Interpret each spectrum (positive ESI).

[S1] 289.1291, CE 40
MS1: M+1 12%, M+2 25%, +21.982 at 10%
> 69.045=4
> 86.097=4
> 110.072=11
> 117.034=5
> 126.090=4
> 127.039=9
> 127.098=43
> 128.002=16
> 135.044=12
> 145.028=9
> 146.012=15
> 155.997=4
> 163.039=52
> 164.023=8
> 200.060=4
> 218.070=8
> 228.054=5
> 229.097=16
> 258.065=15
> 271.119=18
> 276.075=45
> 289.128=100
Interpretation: Mass differences fit H2O to 271.119. Small ions: 127.098 C5H11N4+, 127.039 C6H7O3+, 110.072 C5H8N3+, 86.097 C5H12N+, 69.045 C3H5N2+. Often a marker: 110.072 (histidine immonium); isomers are possible. tR 301 s.

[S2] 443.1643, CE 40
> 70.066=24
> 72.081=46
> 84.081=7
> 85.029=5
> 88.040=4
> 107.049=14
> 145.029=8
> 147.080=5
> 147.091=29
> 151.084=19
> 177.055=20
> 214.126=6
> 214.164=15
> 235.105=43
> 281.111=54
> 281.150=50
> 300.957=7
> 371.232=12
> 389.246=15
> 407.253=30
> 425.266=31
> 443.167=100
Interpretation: Mass differences fit C6H10O5 to 281.111. Small ions: 147.091 C9H11N2+, 107.049 C7H7O+, 88.040 C3H6NO2+, 85.029 C4H5O2+, 84.081 C5H10N+, 72.081 C4H10N+, 70.066 C4H8N+. Often a marker: 70.066 (proline immonium); isomers are possible. The spectrum may be mixed. tR 302 s.

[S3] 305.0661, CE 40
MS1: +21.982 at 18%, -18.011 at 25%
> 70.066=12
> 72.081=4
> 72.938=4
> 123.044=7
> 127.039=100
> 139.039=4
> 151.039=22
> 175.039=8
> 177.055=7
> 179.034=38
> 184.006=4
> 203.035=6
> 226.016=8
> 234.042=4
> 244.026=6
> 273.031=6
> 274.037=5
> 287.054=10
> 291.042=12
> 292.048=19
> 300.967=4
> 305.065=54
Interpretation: Small ions: 123.044 C7H7O2+, 70.066 C4H8N+. tR 303 s.

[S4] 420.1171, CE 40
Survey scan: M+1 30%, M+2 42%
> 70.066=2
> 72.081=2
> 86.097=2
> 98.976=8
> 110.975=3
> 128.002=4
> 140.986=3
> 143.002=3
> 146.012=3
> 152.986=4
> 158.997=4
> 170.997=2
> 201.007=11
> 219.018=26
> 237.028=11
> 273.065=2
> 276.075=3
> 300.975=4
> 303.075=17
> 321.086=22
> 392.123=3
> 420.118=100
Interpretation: Mass differences fit CO to 392.123. Small ions: 86.097 C5H12N+, 72.081 C4H10N+, 70.066 C4H8N+. tR 303 s.

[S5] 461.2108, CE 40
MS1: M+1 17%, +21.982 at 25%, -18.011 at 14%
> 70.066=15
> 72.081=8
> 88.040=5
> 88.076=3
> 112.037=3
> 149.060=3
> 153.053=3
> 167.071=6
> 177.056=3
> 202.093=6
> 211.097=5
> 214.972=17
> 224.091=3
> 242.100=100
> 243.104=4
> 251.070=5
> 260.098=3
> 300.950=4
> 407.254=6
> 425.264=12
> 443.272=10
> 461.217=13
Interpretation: [2M+Na]+ of C9H17NO5; best candidate, uncertain: pantothenic acid, CC(C)(CO)C(O)C(=O)NCCC(=O)O. This ion alone may not settle the call. tR 303 s.
Fragment ions: 70.066 = C4H8N+; 72.081 = C4H10N+; 88.040 = C3H6NO2+; 167.071 = C9H11O3+; 211.097 = C11H15O4+; 242.100 = C9H17NNaO5+; 251.070 = C16H11O3+; 461.217 = C18H34N2NaO10+ (precursor)

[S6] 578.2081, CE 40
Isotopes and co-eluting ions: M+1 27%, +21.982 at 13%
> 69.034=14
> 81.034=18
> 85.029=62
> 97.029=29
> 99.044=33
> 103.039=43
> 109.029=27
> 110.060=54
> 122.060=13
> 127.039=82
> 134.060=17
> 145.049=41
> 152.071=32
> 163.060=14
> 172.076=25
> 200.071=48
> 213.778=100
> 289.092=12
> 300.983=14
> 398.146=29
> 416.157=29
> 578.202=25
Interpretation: Likely formula C24H35NO15 ([M+H]+, ion C24H36NO15+). tR 304 s.
Fragment ions: 69.034 = C4H5O+; 81.034 = C5H5O+; 85.029 = C4H5O2+; 97.029 = C5H5O2+; 99.044 = C5H7O2+; 103.039 = C4H7O3+; 109.029 = C6H5O2+; 110.060 = C6H8NO+; 122.060 = C7H8NO+; 127.039 = C6H7O3+; 134.060 = C8H8NO+; 145.049 = C6H9O4+; 152.071 = C8H10NO2+; 163.060 = C6H11O5+; 172.076 = C11H10NO+; 200.071 = C12H10NO2+; 289.092 = C12H17O8+; 398.146 = C18H24NO9+; 416.157 = C18H26NO10+

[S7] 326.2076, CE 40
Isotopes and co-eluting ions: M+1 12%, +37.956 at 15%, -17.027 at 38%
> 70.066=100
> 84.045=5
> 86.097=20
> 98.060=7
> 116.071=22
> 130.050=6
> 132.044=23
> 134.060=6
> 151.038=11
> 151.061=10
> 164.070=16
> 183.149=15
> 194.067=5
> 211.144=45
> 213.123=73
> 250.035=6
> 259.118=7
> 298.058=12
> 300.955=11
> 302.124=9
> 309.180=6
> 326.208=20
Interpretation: Tentatively Ile-Pro-Pro, CCC(C)C(N)C(=O)N1CCCC1C(=O)N1CCCC1C(=O)O or a related isomer (C16H27N3O4, [M+H]+). Likely class: Polypeptides. tR 305 s.
Candidates for C16H27N3O4 [M+H]+, with the chance of each: Leu-Pro-Pro, CC(C)CC(N)C(=O)N1CCCC1C(=O)N1CCCC1C(=O)O 0.22; Ile-Pro-Pro, CCC(C)C(N)C(=O)N1CCCC1C(=O)N1CCCC1C(=O)O 0.15; other 0.63
Fragment ions: 70.066 = C4H8N+; 84.045 = C4H6NO+; 86.097 = C5H12N+; 98.060 = C5H8NO+; 116.071 = C5H10NO2+; 130.050 = C5H8NO3+; 132.044 = C8H6NO+; 134.060 = C8H8NO+; 151.038 = C6H5N3O2+•; 164.070 = C9H10NO2+; 183.149 = C10H19N2O+; 211.144 = C11H19N2O2+; 213.123 = C10H17N2O3+; 309.180 = C16H25N2O4+ (NH3 lost); 326.208 = C16H28N3O4+ (precursor)

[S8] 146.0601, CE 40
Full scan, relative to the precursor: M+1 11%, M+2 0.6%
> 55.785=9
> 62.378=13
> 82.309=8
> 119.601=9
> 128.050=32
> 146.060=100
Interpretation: Ion formula C9H8NO+; adduct and structure open. This scan alone may not settle the call. tR 305 s.

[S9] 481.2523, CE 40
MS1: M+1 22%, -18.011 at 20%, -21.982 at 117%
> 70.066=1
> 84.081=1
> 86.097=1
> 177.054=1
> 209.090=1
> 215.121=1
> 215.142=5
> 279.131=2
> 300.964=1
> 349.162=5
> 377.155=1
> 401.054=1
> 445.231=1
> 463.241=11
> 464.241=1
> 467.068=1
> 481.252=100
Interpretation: Small ions: 84.081 C5H10N+, 70.066 C4H8N+. tR 306 s.

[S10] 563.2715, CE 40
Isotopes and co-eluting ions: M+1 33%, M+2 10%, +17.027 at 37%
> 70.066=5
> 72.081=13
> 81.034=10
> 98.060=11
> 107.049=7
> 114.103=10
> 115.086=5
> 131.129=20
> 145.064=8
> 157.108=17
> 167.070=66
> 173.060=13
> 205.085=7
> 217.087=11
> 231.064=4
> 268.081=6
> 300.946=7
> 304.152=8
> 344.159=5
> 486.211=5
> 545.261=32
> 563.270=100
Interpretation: Mass differences fit H2O to 545.261. Small ions: 157.108 C6H13N4O+, 131.129 C5H15N4+, 114.103 C5H12N3+, 98.060 C5H8NO+, 81.034 C5H5O+, 72.081 C4H10N+, 70.066 C4H8N+. Ranked ion formulas (unconfirmed): C27H39N4O9+ 0.34. tR 306 s.

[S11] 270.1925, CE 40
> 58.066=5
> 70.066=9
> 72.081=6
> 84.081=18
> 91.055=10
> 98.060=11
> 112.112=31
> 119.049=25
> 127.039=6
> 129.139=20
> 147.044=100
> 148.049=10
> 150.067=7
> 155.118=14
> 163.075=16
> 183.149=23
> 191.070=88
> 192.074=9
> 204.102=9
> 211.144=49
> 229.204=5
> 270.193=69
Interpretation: Small ions: 129.139 C7H17N2+, 112.112 C7H14N+, 91.055 C7H7+, 70.066 C4H8N+, 58.066 C3H8N+. The spectrum may be mixed. tR 306 s.

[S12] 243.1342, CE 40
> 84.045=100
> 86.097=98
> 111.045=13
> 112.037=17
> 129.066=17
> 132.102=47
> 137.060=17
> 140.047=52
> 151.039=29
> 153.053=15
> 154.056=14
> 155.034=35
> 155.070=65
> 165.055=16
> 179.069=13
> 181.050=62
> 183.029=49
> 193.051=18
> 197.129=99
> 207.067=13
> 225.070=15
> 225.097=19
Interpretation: Tentative composition C11H19N2O4+. The spectrum may be mixed. tR 307 s.
Candidates for C11H18N2O4 [M+H]+, with the chance of each: Pyroglutamylleucine, CC(C)CC(NC(=O)C1CCC(=O)N1)C(=O)O 0.12; other 0.88
Fragment ions: 84.045 = C4H6NO+; 86.097 = C5H12N+; 111.045 = C6H7O2+; 129.066 = C5H9N2O2+; 132.102 = C6H14NO2+; 137.060 = C8H9O2+; 140.047 = C7H8O3+•; 151.039 = C8H7O3+ (C3H12N2O lost); 155.034 = C7H7O4+ (C4H12N2 lost); 155.070 = C8H11O3+ (C3H8N2O lost); 165.055 = C9H9O3+ (C2H10N2O lost); 197.129 = C10H17N2O2+ (CH2O2 lost)

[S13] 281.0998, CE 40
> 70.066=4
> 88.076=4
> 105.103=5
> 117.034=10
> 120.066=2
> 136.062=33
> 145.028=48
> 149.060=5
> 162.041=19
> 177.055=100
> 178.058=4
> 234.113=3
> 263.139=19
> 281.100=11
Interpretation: [M+H]+ of C10H12N6O4; best candidate, uncertain: 3-hydroxy-2-(7H-purin-6-ylcarbamoylamino)butanoic acid, CC(O)C(NC(=O)Nc1ncnc2nc[nH]c12)C(=O)O. This scan alone may not settle the call. The spectrum may be mixed. tR 308 s.
Candidates for C10H12N6O4 [M+H]+, with the chance of each: 3-hydroxy-2-(7H-purin-6-ylcarbamoylamino)butanoic acid, CC(O)C(NC(=O)Nc1ncnc2nc[nH]c12)C(=O)O 0.60; other 0.40
Fragment ions: 88.076 = C4H10NO+; 136.062 = C5H6N5+; 162.041 = C6H4N5O+; 177.055 = C8H7N3O2+•; 281.100 = C10H13N6O4+ (precursor)

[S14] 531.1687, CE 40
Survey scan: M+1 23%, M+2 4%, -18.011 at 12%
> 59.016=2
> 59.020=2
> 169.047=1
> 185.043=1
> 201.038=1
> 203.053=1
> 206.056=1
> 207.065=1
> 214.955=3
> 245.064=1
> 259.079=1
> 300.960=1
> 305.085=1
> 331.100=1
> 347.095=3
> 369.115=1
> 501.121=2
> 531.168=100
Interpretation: Likely formula C21H32O14 ([M+Na]+, ion C21H32NaO14+). tR 308 s.
Candidates for C21H32O14 [M+Na]+, with the chance of each: COc1cc(OC2OC(COC3OC(CO)C(O)C(O)C3O)C(O)C(O)C2O)cc(OC)c1OC (in silico) 0.12; other 0.88
Fragment ions: 169.047 = C6H10NaO4+; 185.043 = C6H10NaO5+; 201.038 = C6H10NaO6+; 203.053 = C6H12NaO6+; 206.056 = C9H11NaO4+•; 207.065 = C11H11O4+; 245.064 = C8H14NaO7+; 259.079 = C9H16NaO7+; 305.085 = C10H18NaO9+; 331.100 = C12H20NaO9+; 347.095 = C12H20NaO10+; 369.115 = C15H22NaO9+; 501.121 = C19H26NaO14+ (C2H6 lost); 531.168 = C21H32NaO14+ (precursor)

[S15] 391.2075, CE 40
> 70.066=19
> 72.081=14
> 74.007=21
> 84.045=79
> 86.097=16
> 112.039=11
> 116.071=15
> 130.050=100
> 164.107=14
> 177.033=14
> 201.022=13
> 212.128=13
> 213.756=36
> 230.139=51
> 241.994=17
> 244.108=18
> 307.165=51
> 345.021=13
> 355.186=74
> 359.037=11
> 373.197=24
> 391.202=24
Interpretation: Mass differences fit 2 H2O to 355.186. Small ions: 164.107 C10H14NO+, 130.050 C5H8NO3+, 116.071 C5H10NO2+, 112.039 C5H6NO2+, 86.097 C5H12N+, 84.045 C4H6NO+, 72.081 C4H10N+, 70.066 C4H8N+. Often a marker: 86.097 (leucine or isoleucine immonium), 84.045 (glutamate or glutamine fragment), 70.066 (proline immonium); isomers are possible. The spectrum may be mixed. tR 308 s.

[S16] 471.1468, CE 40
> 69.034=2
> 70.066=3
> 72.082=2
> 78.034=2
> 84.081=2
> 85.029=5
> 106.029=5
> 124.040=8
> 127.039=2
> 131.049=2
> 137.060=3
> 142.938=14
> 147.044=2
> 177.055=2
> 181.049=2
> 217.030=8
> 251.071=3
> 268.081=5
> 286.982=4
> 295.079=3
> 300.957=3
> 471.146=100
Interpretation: Small ions: 124.040 C6H6NO2+, 85.029 C4H5O2+, 84.081 C5H10N+, 78.034 C5H4N+, 72.082 C4H10N+, 70.066 C4H8N+, 69.034 C4H5O+. Often a marker: 70.066 (proline immonium); isomers are possible. The spectrum may be mixed. tR 308 s.

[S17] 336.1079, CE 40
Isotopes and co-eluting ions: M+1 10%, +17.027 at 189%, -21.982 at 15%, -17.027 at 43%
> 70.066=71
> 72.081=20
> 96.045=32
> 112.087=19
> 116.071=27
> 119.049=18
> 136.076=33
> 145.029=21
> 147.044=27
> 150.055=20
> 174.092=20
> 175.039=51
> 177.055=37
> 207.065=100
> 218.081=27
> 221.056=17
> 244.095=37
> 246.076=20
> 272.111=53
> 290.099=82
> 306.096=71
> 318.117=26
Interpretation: Tentative composition C16H18NO7+. tR 308 s.
Fragment ions: 70.066 = C4H8N+; 72.081 = C4H10N+; 96.045 = C5H6NO+; 116.071 = C5H10NO2+; 119.049 = C8H7O+; 136.076 = C8H10NO+; 145.029 = C9H5O2+; 147.044 = C9H7O2+; 150.055 = C8H8NO2+; 174.092 = C11H12NO+; 175.039 = C10H7O3+; 177.055 = C10H9O3+; 207.065 = C11H11O4+; 218.081 = C12H12NO3+; 246.076 = C13H12NO4+ (C3H6O3 lost)

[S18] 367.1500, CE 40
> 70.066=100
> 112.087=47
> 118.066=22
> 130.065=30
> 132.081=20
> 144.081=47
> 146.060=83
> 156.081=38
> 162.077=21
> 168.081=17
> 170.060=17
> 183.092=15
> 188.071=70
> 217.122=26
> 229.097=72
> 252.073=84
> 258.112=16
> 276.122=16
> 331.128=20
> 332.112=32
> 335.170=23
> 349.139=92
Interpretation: Likely formula C17H22N2O7 ([M+H]+, ion C17H23N2O7+). The spectrum may be mixed. tR 309 s.
Fragment ions: 70.066 = C4H8N+; 118.066 = C8H8N+; 130.065 = C9H8N+; 132.081 = C9H10N+; 144.081 = C10H10N+; 146.060 = C9H8NO+; 156.081 = C11H10N+; 162.077 = C6H12NO4+; 168.081 = C12H10N+; 170.060 = C11H8NO+; 183.092 = C12H11N2+; 188.071 = C11H10NO2+; 217.122 = C14H17O2+; 229.097 = C13H13N2O2+; 258.112 = C15H16NO3+; 331.128 = C17H19N2O5+ (2 H2O lost); 349.139 = C17H21N2O6+ (H2O lost)

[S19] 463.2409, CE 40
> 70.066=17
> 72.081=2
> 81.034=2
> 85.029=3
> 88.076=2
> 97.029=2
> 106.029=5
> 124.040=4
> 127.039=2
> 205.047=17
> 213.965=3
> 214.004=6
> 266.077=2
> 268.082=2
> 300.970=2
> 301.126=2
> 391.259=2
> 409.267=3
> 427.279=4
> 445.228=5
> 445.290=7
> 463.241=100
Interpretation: Small ions: 124.040 C6H6NO2+, 97.029 C5H5O2+, 88.076 C4H10NO+, 85.029 C4H5O2+, 81.034 C5H5O+, 72.081 C4H10N+, 70.066 C4H8N+. Often a marker: 70.066 (proline immonium); isomers are possible. The spectrum may be mixed. tR 310 s.

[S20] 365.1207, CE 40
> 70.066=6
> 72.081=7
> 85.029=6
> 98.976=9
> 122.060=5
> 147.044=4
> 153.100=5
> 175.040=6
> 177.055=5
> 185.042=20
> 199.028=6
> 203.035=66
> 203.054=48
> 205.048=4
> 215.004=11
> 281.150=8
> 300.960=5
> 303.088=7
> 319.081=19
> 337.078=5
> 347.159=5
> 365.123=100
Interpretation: Small ions: 122.060 C7H8NO+, 85.029 C4H5O2+, 72.081 C4H10N+, 70.066 C4H8N+. The spectrum may be mixed. tR 310 s.

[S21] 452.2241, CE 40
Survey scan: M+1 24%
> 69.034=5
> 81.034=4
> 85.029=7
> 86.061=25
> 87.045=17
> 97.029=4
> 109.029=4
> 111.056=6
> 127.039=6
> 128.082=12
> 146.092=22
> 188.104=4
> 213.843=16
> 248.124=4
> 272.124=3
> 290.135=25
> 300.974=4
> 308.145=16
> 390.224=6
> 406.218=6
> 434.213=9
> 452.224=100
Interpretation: Likely formula C18H33N3O10 ([M+H]+, ion C18H34N3O10+). tR 311 s.
Fragment ions: 69.034 = C4H5O+; 81.034 = C5H5O+; 85.029 = C4H5O2+; 86.061 = C4H8NO+; 87.045 = C4H7O2+; 97.029 = C5H5O2+; 109.029 = C6H5O2+; 111.056 = C5H7N2O+; 127.039 = C6H7O3+; 128.082 = C5H10N3O+; 146.092 = C5H12N3O2+; 188.104 = C7H14N3O3+; 248.124 = C9H18N3O5+; 272.124 = C11H18N3O5+; 290.135 = C11H20N3O6+; 308.145 = C11H22N3O7+; 390.224 = C17H32N3O7+ (CH2O3 lost); 406.218 = C17H32N3O8+ (CH2O2 lost); 434.213 = C18H32N3O9+ (H2O lost); 452.224 = C18H34N3O10+ (precursor)

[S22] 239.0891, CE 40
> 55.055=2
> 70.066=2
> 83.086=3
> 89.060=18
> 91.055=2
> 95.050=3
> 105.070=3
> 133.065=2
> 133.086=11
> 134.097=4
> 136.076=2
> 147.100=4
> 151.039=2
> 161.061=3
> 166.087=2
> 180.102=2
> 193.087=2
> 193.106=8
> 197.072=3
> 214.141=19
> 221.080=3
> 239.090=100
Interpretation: Small ions: 134.097 C9H12N+, 95.050 C6H7O+, 89.060 C4H9O2+, 83.086 C6H11+, 55.055 C4H7+. Often a marker: 89.060 (polyethylene glycol unit); isomers are possible. The spectrum may be mixed. tR 311 s.

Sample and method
Source: Triticum aestivum
MS platform: Thermo Q Exactive HF-X Orbitrap
Method: positive polarity, C18
Material: grain
Extract: 80% methanol
Strain: Zhoumai 22
This injection: chromatography: Reversed phase; Thermo Hypersil GOLD C18 (100 x 2.1mm, 1.9um); sample source: wheat grains
Data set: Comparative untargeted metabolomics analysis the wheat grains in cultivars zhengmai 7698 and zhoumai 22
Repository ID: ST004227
